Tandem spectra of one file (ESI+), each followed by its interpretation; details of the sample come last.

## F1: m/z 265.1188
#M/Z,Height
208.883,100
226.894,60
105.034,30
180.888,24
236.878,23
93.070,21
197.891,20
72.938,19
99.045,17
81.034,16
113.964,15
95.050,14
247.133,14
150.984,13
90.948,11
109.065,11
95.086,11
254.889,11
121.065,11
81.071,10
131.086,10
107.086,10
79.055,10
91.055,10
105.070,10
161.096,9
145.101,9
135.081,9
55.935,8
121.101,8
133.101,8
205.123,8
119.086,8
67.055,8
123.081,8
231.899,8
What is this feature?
Composition C13H17N2O4+; not identified further. This scan alone may not settle the call. Much of the strong signal is not assigned to this ion. Eluted at 13 s.

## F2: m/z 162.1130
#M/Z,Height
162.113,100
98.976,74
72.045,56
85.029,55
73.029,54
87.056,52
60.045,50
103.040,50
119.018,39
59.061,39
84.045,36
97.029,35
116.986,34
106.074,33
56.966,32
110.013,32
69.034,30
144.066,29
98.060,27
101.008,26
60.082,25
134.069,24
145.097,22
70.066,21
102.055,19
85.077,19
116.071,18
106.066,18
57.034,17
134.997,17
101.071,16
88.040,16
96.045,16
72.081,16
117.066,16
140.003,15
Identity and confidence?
Tentative composition C7H16NO3+. Eluted at 14 s.

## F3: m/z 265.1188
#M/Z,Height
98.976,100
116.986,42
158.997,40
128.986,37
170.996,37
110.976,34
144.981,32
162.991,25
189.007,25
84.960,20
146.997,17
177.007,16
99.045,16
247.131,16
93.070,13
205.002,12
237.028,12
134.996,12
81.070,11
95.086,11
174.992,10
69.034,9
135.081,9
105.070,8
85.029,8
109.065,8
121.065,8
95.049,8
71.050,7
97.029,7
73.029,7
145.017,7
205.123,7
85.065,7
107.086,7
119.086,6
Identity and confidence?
Composition C13H17N2O4+; not identified further. This scan alone may not settle the call. Much of the strong signal is not assigned to this ion. Eluted at 14 s.

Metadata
MS platform: Q Exactive Plus
Run details: run type: blank
Project: Swabbing Project Massive Documents data
Keywords: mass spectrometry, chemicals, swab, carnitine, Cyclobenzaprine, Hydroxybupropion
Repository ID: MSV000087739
